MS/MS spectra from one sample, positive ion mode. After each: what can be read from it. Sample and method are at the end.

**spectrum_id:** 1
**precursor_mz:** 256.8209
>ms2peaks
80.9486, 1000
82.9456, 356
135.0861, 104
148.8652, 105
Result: Likely inorganic or metal-containing ion. Observed at 18.4 min. Collision energy 25.

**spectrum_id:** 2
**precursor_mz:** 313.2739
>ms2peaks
80.9489, 237
95.0862, 245 "C7H11+"
97.1023, 245 "C7H13+"
271.2274, 511 "C16H31O3+ (loss of C3H6)"
281.8510, 187
313.2748, 1000 "C19H37O3+ (precursor)"
Result: Ion formula C19H37O3+; adduct and structure open. This scan alone may not settle the call. Observed at 18.4 min. Collision energy 25.

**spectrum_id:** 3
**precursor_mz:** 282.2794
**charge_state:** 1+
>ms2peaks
80.9486, 468
83.0861, 142 "C6H11+"
97.1018, 245 "C7H13+"
114.0914, 179 "C6H12NO+"
121.1007, 112
123.1173, 119 "C9H15+"
135.1171, 132 "C10H15+"
149.1330, 119 "C11H17+"
241.9869, 104
247.2423, 120 "C18H31+ (loss of H2O + NH3)"
265.2528, 151
282.2792, 1000 "C18H36NO+ (precursor)"
Result: Ion formula C18H36NO+; adduct and structure open. Observed at 18.4 min. Collision energy 25.

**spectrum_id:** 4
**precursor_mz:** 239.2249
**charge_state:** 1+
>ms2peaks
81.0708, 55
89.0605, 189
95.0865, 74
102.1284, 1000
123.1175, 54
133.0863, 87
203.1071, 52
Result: Fragments with one fitting formula: 102.1284 C6H16N+. Observed at 18.4 min. Collision energy 25.

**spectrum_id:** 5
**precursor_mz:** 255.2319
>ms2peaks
80.9488, 1000
81.0706, 237 "C6H9+"
83.0862, 185 "C6H11+"
95.0859, 228 "C7H11+"
97.1019, 131 "C7H13+"
99.0807, 184 "C6H11O+"
111.1171, 144 "C8H15+"
121.1019, 175 "C9H13+"
123.1172, 167 "C9H15+"
127.1120, 166 "C8H15O+"
196.9805, 165
237.1846, 244
255.2320, 188 "C16H31O2+ (precursor)"
Result: Ion formula C16H31O2+; adduct and structure open. The spectrum may be mixed. Observed at 18.5 min. Collision energy 25.
Possible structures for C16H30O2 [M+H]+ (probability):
- 11Z-Tetradecenyl acetate, CCC=CCCCCCCCCCCOC(C)=O (0.08)
- 16-Hexadecanolide, O=C1CCCCCCCCCCCCCCCO1 (0.06)
- other (0.86)

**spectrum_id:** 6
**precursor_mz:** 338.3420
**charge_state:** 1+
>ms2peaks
81.0706, 188 "C6H9+"
82.9457, 43
83.0864, 293 "C6H11+"
85.1019, 77 "C6H13+"
88.1128, 562 "C5H14N+"
93.0706, 41 "C7H9+"
95.0862, 257 "C7H11+"
97.0655, 70 "C6H9O+"
97.1018, 368 "C7H13+"
100.0762, 70 "C5H10NO+"
107.0861, 52 "C8H11+"
109.1017, 139 "C8H13+"
111.0809, 75 "C7H11O+"
111.1175, 224 "C8H15+"
114.0916, 151 "C6H12NO+"
121.1017, 130 "C9H13+"
123.1175, 89 "C9H15+"
125.0961, 45 "C8H13O+"
125.1328, 114 "C9H17+"
128.1073, 113 "C7H14NO+"
135.1173, 180 "C10H15+"
137.1331, 75 "C10H17+"
139.1120, 55 "C9H15O+"
142.1227, 56 "C8H16NO+"
149.1329, 150 "C11H17+"
151.1489, 41 "C11H19+"
156.1389, 82 "C9H18NO+"
163.1481, 100 "C12H19+"
177.1641, 63 "C13H21+"
184.1705, 65 "C11H22NO+"
198.1865, 40 "C12H24NO+"
233.2274, 44
268.2620, 43
303.3055, 234 "C22H39+ (loss of H2O + NH3)"
321.3153, 363
338.3420, 1000 "C22H44NO+ (precursor)"
Result: Likely formula C22H43NO ([M+H]+, ion C22H44NO+). Class: Fatty Acyls. Observed at 18.5 min. Collision energy 25.

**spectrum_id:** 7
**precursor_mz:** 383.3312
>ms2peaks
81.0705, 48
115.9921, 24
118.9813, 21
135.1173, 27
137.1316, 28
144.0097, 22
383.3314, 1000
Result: Best ion formula, uncertain: C27H43O+. Observed at 18.5 min. Collision energy 25.

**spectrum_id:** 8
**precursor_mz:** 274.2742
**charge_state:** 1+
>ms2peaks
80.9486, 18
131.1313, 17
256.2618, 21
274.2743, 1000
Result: Best ion formula, uncertain: C16H36NO2+. Observed at 18.5 min. Collision energy 25.

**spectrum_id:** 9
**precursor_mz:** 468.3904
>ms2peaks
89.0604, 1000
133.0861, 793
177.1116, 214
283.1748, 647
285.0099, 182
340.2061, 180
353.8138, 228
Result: Likely formula C24H50O7 ([M+NH4]+, ion C24H54NO7+). This scan alone may not settle the call. Observed at 18.5 min. Collision energy 25.
Possible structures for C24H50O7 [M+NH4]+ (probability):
- Hexaethylene glycol monododecyl ether, CCCCCCCCCCCCOCCOCCOCCOCCOCCOCCO (0.26)
- other (0.74)

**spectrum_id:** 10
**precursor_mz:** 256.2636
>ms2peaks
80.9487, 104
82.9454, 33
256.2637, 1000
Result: Best ion formula, uncertain: C16H34NO+. Another ion of the same compound would help confirm this. Observed at 18.5 min. Collision energy 25.

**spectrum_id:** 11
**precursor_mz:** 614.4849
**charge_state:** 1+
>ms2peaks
89.0606, 1000 "C4H9O2+"
118.0234, 135
133.0862, 904 "C6H13O3+"
484.0829, 195
Result: Best ion formula, uncertain: C31H68NO10+. Observed at 18.5 min. Collision energy 25.
Possible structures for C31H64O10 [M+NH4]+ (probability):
- CCCCCCCCCCCCCOCCOCCOCCOCCOCCOCCOCCOCCOCCO (0.35)
- other (0.65)

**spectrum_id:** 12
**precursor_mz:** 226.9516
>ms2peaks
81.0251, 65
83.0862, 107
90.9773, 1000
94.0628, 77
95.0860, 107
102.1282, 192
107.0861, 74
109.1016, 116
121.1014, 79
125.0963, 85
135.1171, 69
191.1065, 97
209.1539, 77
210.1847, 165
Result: Likely salt cluster ion: C3HO4F3Na3+. This scan alone may not settle the call. The spectrum may be mixed. Observed at 18.5 min. Collision energy 25.

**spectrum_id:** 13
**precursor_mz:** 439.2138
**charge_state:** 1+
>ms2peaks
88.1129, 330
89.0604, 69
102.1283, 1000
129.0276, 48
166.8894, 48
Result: Fragments with one fitting formula: 102.1283 C6H16N+, 89.0604 C4H9O2+, 88.1129 C5H14N+. Observed at 18.5 min. Collision energy 25.

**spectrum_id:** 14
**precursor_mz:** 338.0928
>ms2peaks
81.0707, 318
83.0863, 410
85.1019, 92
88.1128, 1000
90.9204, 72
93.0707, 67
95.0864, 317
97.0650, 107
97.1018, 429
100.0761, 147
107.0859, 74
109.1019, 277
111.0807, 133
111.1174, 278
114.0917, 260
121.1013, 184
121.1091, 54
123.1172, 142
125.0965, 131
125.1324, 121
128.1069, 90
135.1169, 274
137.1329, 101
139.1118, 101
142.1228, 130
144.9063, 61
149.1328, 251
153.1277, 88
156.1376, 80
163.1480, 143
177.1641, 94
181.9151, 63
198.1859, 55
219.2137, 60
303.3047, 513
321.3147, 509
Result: Fragments with one fitting formula: 137.1329 C10H17+, 125.0965 C8H13O+, 123.1172 C9H15+, 121.1013 C9H13+, 114.0917 C6H12NO+, 111.1174 C8H15+, 111.0807 C7H11O+, 109.1019 C8H13+, 107.0859 C8H11+, 100.0761 C5H10NO+, 97.1018 C7H13+, 97.0650 C6H9O+, 95.0864 C7H11+, 93.0707 C7H9+, 88.1128 C5H14N+, 85.1019 C6H13+, 83.0863 C6H11+, 81.0707 C6H9+. The spectrum may be mixed. Observed at 18.5 min. Collision energy 25.

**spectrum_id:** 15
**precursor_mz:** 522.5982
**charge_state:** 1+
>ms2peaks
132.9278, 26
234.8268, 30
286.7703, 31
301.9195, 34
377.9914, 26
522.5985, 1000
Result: Best ion formula, uncertain: C36H76N+. Observed at 18.5 min. Collision energy 25.

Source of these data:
Organism: Homo sapiens
Instrument: Thermo Q Exactive Orbitrap
This injection: blank or medium control
Genotype: control shRNA (shNC)
Extract: methanol-chloroform lipid extraction
Strain: RCC4
Medium: DMEM with 10% fetal bovine serum
Material: renal cancer cells
Method: positive ion mode
Study: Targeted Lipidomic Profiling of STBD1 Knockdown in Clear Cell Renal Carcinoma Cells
